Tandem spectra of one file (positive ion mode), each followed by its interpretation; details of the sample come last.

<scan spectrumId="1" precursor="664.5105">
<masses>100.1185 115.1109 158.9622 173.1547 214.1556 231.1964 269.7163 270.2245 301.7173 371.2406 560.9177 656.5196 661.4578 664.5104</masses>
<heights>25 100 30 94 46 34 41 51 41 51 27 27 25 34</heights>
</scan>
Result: By mass alone: 173.1547 C10H21O2+. Formula: undetermined. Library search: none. Retention 570 s.

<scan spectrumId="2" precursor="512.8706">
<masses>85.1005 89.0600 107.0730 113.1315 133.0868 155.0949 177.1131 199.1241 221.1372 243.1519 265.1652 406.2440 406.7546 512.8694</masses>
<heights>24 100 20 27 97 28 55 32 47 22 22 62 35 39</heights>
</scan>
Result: By mass alone: 113.1315 C8H17+, 89.0600 C4H9O2+, 85.1005 C6H13+. Commonly read as 89.0600 (polyethylene glycol unit), though other structures fit. Formula: undetermined. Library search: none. Retention 440 s.

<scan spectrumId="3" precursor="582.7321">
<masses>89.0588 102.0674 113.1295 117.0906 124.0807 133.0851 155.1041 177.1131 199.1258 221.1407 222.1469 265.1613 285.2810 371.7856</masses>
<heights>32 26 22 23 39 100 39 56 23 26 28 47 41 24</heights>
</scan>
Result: By mass alone: 89.0588 C4H9O2+. Commonly read as 89.0588 (polyethylene glycol unit), though other structures fit. Formula: undetermined. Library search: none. Retention 425 s.

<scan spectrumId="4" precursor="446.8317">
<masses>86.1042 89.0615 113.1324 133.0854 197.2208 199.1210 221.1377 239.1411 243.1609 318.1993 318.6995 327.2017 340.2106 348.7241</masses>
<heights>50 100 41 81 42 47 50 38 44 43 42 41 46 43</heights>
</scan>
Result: By mass alone: 113.1324 C8H17+. Formula: undetermined. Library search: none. Retention 446 s.

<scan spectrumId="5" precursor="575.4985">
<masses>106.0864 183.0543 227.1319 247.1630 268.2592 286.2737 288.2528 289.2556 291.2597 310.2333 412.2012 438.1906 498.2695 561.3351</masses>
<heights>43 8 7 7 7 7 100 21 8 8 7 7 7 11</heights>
<ion>"C4H12NO2+" "" "" "C11H23N2O4+" "" "C17H36NO2+" "C16H34NO3+" "" "" "" "" "" "" ""</ion>
</scan>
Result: Tentatively Lauryl diethanolamide, CCCCCCCCCCCC(=O)N(CCO)CCO or a related isomer (C16H33NO3, [2M+H]+). This ion alone may not settle the call. Retention 323 s.

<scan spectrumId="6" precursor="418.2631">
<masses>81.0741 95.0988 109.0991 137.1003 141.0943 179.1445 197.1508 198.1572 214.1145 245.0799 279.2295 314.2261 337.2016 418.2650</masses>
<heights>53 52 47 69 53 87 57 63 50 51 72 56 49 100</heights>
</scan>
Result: Composition C21H40NO5S+; not identified further. A better scan would help confirm this. Some main peaks are unassigned, so the spectrum may be mixed. Retention 265 s.

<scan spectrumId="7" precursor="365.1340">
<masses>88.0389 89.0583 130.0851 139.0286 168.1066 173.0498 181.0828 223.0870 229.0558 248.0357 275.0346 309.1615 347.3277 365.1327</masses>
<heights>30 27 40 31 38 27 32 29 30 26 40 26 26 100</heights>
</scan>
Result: Ion formula probably C20H22NaO5+. This ion alone may not settle the call. Some main peaks are unassigned, so the spectrum may be mixed. Retention 214 s.

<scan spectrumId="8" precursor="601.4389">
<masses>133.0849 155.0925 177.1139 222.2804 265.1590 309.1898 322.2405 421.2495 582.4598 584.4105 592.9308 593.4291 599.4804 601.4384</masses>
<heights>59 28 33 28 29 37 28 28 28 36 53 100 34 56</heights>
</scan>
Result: Neutral losses: NH3 to 584.4105. Formula: undetermined. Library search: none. Retention 476 s.

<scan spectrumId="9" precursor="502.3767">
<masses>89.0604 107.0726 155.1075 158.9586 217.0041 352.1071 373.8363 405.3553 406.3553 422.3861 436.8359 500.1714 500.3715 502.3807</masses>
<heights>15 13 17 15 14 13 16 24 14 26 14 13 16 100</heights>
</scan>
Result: By mass alone: 155.1075 C9H15O2+, 89.0604 C4H9O2+. Commonly read as 89.0604 (polyethylene glycol unit), though other structures fit. Formula: undetermined. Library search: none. Retention 457 s.

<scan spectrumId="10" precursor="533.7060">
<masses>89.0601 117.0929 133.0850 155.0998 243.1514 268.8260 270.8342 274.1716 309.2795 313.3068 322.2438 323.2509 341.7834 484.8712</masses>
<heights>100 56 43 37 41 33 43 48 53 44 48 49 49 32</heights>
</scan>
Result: By mass alone: 89.0601 C4H9O2+. Commonly read as 89.0601 (polyethylene glycol unit), though other structures fit. Formula: undetermined. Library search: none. Retention 464 s.

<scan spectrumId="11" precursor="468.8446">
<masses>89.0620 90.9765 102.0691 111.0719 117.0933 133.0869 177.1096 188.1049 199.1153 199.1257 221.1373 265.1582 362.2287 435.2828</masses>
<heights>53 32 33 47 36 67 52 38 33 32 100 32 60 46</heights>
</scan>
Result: Formula: undetermined. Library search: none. Retention 444 s.

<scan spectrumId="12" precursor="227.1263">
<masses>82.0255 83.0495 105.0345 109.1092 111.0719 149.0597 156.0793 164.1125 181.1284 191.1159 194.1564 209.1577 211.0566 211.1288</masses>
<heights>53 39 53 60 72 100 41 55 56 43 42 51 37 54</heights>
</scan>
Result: Composition C12H19O4+; not identified further. A better scan would help confirm this. Some main peaks are unassigned, so the spectrum may be mixed. Retention 207 s.

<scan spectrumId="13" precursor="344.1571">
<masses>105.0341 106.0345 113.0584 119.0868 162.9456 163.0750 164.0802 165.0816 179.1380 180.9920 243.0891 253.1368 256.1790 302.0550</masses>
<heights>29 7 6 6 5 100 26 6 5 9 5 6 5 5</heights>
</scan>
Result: Tentatively Di(propylene glycol) dibenzoate, CC(COCC(C)OC(=O)c1ccccc1)OC(=O)c1ccccc1 (C20H22O5, [M+H]+). What was isolated is the M+1 isotope of that ion. Retention 368 s.

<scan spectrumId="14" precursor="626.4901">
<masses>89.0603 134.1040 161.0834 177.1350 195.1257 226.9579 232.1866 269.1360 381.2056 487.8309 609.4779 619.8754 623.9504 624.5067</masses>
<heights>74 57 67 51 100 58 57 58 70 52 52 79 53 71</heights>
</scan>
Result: By mass alone: 89.0603 C4H9O2+. Commonly read as 89.0603 (polyethylene glycol unit), though other structures fit. Formula: undetermined. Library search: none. Retention 495 s.

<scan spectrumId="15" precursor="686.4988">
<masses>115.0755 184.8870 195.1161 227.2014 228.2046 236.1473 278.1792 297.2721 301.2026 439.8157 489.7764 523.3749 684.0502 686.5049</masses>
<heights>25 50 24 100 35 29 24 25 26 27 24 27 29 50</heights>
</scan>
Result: Formula: undetermined. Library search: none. Retention 553 s.

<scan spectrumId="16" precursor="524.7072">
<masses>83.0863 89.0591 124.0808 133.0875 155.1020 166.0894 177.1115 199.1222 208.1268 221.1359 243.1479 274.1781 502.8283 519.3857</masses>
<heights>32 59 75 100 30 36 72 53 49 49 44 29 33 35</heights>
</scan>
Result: By mass alone: 89.0591 C4H9O2+, 83.0863 C6H11+. Commonly read as 89.0591 (polyethylene glycol unit), though other structures fit. Formula: undetermined. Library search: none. Retention 463 s.

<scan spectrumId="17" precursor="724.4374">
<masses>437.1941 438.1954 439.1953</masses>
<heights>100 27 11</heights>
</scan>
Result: Candidate ion formulas, none certain: C33H68NNaO12P+ (score 0.08, explains 80%). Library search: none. Retention 322 s.

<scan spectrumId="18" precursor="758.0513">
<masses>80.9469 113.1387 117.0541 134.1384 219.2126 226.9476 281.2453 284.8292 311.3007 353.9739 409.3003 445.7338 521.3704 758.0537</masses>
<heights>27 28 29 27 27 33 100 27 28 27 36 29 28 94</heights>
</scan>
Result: By mass alone: 117.0541 C5H9O3+. Formula: undetermined. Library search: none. Retention 590 s.

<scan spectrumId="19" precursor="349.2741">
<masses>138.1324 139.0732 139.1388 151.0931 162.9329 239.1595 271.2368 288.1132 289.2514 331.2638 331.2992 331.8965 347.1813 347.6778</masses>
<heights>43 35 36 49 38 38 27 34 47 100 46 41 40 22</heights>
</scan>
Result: Ion formula probably C22H37O3+. Some main peaks are unassigned, so the spectrum may be mixed. Retention 348 s.

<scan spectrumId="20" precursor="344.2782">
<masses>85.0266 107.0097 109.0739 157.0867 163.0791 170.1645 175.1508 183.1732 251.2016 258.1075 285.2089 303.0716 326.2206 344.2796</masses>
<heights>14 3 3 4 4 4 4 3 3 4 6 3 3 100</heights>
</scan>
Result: Ion formula probably C19H38NO4+. Retention 307 s.

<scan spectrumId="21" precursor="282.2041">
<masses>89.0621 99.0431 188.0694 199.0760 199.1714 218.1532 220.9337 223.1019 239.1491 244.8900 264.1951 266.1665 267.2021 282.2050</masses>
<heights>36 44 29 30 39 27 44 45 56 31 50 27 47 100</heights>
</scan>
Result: Composition C14H29NNaO3+; not identified further. This ion alone may not settle the call. Some main peaks are unassigned, so the spectrum may be mixed. Retention 277 s.

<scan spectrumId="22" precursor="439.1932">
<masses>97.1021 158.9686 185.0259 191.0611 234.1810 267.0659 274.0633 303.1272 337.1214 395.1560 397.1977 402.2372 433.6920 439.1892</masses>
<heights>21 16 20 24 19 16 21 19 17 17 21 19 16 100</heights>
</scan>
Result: By mass alone: 97.1021 C7H13+. Formula: undetermined. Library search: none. Retention 284 s.

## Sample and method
Organism or sample type: Homo sapiens
Mass spectrometer: maXis
Clinical group: healthy
Treatment: personal products resumed
Method: C18 positive ESI, maXis Q-TOF
Time: week 9
Material: skin swab, Armpit
Dataset: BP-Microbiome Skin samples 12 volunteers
